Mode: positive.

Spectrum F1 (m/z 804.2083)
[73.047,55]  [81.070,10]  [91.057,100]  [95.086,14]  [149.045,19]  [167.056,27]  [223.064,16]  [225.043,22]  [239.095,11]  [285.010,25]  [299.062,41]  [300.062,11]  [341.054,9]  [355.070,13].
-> Likely siloxane background ion. It comes off at 7.2 min.

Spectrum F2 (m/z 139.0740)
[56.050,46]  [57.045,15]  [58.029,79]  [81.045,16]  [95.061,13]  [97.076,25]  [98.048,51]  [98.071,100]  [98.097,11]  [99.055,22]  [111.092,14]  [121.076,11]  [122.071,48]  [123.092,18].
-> Small ions: 122.071 C6H8N3+, 99.055 C4H7N2O+, 98.071 C4H8N3+, 97.076 C5H9N2+, 95.061 C5H7N2+, 81.045 C4H5N2+. It comes off at 7.6 min.

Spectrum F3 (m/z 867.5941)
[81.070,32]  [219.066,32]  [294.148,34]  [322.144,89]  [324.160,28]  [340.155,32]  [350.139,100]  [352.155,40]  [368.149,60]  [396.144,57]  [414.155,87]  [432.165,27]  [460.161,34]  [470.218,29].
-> Small ions: 81.070 C6H9+. It comes off at 7.3 min.

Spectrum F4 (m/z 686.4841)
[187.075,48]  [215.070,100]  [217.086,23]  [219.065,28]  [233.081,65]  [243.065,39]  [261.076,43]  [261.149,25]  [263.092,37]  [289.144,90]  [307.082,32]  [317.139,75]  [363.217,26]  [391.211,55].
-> No confident match or formula. It comes off at 7.2 min.

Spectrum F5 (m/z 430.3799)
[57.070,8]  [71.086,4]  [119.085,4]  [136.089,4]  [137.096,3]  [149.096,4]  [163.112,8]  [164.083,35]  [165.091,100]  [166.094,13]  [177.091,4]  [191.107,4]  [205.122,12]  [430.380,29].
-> Small ions: 165.091 C10H13O2+, 163.112 C11H15O+, 57.070 C4H9+. It comes off at 7.3 min.

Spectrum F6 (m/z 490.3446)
[57.070,11] [C4H9+]  [81.070,6] [C6H9+]  [93.107,3]  [211.019,3]  [249.068,18] [C13H14O3P+]  [305.130,43] [C17H22O3P+ (loss of C12H27N)]  [306.134,9]  [361.193,100] [C21H30O3P+ (loss of C8H19N)]  [362.196,21]  [417.255,45] [C25H38O3P+ (loss of C4H11N)]  [418.259,10]  [464.420,3]  [473.319,19] [C29H46O3P+ (loss of NH3)]  [474.322,10].
-> Best ion formula, uncertain: C29H49NO3P+. Likely class: Benzene and substituted derivatives. A better scan would help confirm this. It comes off at 7.2 min.
Candidates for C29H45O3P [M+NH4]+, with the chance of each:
  bis(2,4-ditert-butylphenyl) methyl phosphite, COP(Oc1ccc(C(C)(C)C)cc1C(C)(C)C)Oc1ccc(C(C)(C)C)cc1C(C)(C)C 0.29
  CC(C)(C)c1ccc(OP(C)(=O)Oc2ccc(C(C)(C)C)cc2C(C)(C)C)c(C(C)(C)C)c1 0.08
  none of these 0.63

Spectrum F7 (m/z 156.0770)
[69.045,38] [C3H5N2+ (loss of C3H5NO2)]  [72.081,7] [C4H10N+ (loss of C2N2O2)]  [87.055,10] [C3H7N2O+ (loss of C3H3NO)]  [97.076,10] [C5H9N2+ (loss of CHNO2)]  [98.048,100]  [109.076,10]  [110.071,81] [C5H8N3+ histidine immonium]  [111.092,8]  [113.107,21]  [114.091,9]  [114.103,6]  [138.066,17] [C6H8N3O+ (loss of H2O)]  [138.103,6]  [139.074,86] [C6H9N3O+•].
-> Likely histidine, NC(Cc1c[nH]cn1)C(=O)O (C6H9N3O2, [M+H]+). It comes off at 7.7 min.
Candidates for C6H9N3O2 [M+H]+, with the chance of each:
  histidine, NC(Cc1c[nH]cn1)C(=O)O 0.76
  none of these 0.24

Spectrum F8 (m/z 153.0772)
[70.040,19]  [70.065,11] [C4H8N+ (loss of C2HN3O)]  [72.045,29] [C3H6NO+ (loss of C3H3N3)]  [85.040,16] [C3H5N2O+ (loss of C3H4N2)]  [95.060,21] [C5H7N2+ (loss of CH2N2O)]  [108.044,11]  [110.071,23] [C5H8N3+ (loss of HNCO)]  [111.067,26] [C4H7N4+ (loss of C2H2O)]  [111.079,12]  [111.092,29]  [112.051,67] [C4H6N3O+ (loss of C2H3N)]  [112.087,100]  [126.055,11]  [136.087,36].
-> Best ion formula, uncertain: C6H9N4O+. It comes off at 7.4 min.

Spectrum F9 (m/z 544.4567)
[57.070,25] [C4H9+]  [71.086,23] [C5H11+]  [81.070,35] [C6H9+]  [83.086,25] [C6H11+]  [85.101,15] [C6H13+]  [95.086,46] [C7H11+]  [109.101,29] [C8H13+]  [123.117,19] [C9H15+]  [229.180,18] [C13H25O3+]  [257.211,100] [C15H29O3+]  [258.215,15]  [271.227,17] [C16H31O3+]  [285.243,66] [C17H33O3+]  [327.254,32] [C19H35O4+].
-> Best ion formula, uncertain: C31H62NO6+. It comes off at 7.3 min.

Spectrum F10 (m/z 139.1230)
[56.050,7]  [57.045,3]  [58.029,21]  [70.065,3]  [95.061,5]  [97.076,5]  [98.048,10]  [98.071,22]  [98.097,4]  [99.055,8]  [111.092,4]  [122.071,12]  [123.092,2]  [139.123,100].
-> Best ion formula, uncertain: C8H15N2+. A better scan would help confirm this. It comes off at 7.2 min.

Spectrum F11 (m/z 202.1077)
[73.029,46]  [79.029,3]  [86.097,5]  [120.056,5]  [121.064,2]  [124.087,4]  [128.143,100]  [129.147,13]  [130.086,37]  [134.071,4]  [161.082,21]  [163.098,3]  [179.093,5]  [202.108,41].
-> The ion is C9H16NO4+. It comes off at 7.3 min.

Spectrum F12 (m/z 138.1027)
[56.050,90] [C3H6N+ (loss of C4H6N2)]  [57.021,13]  [57.045,17] [C2H5N2+ (loss of C5H7N)]  [58.029,52]  [81.045,19] [C4H5N2+ (loss of C3H7N)]  [96.056,23] [C4H6N3+ (loss of C3H6)]  [97.076,21] [C5H9N2+ (loss of C2H3N)]  [98.048,60]  [98.071,82] [C4H8N3+ (loss of C3H4)]  [99.055,14]  [111.092,12] [C6H11N2+ (loss of HCN)]  [121.076,13] [C7H9N2+ (loss of NH3)]  [122.071,54] [C6H8N3+ (loss of CH4)]  [138.103,100] [precursor].
-> C7H12N3+; most likely C7H11N3 as [M+H]+. No structure assigned. It comes off at 7.6 min.

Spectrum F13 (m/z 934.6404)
[83.049,41] [C5H7O+]  [107.049,37] [C7H7O+]  [149.060,41] [C9H9O2+]  [163.112,73] [C11H15O+]  [164.116,11]  [205.122,11] [C13H17O2+]  [219.175,100] [C15H23O+]  [220.178,16]  [259.170,24] [C17H23O2+]  [260.173,14]  [415.176,78] [C23H27O7+]  [416.179,12]  [471.238,35] [C27H35O7+]  [527.301,22] [C31H43O7+].
-> [M+NH4]+ of C56H84O10; best candidate, uncertain: CC(C)(C)c1cc(CCC(=O)OCC(CO)(COC(=O)CCc2cc(C(C)(C)C)c(O)c(C(C)(C)C)c2)COC(=O)CCc2cc(C(C)(C)C)c(O)c(C(C)(C)C)c2)cc(C(C)(C)C)c1O. Likely class: Benzene and substituted derivatives. It comes off at 7.3 min.
Candidates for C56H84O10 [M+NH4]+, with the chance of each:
  CC(C)(C)c1cc(CCC(=O)OCC(CO)(COC(=O)CCc2cc(C(C)(C)C)c(O)c(C(C)(C)C)c2)COC(=O)CCc2cc(C(C)(C)C)c(O)c(C(C)(C)C)c2)cc(C(C)(C)C)c1O 0.68
  none of these 0.32

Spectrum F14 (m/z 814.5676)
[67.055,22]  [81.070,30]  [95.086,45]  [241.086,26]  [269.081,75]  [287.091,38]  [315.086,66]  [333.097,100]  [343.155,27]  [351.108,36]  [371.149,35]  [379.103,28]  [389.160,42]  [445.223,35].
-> Small ions: 95.086 C7H11+, 81.070 C6H9+, 67.055 C5H7+. It comes off at 7.4 min.

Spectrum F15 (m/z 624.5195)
[57.070,16] [C4H9+]  [67.055,15] [C5H7+]  [71.049,21] [C4H7O+]  [71.086,10] [C5H11+]  [81.070,24] [C6H9+]  [83.086,10] [C6H11+]  [95.086,35] [C7H11+]  [109.101,24] [C8H13+]  [183.174,11] [C12H23O+]  [313.274,34] [C19H37O3+]  [327.253,100] [C19H35O4+]  [328.257,24]  [387.411,8]  [407.316,31] [C25H43O4+].
-> Best ion formula, uncertain: C37H70NO6+. It comes off at 7.2 min.

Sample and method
Organism or sample type: Homo sapiens
Mass spectrometer: Q Exactive
Material: human milk
Tags: Human milk, Breastmilk
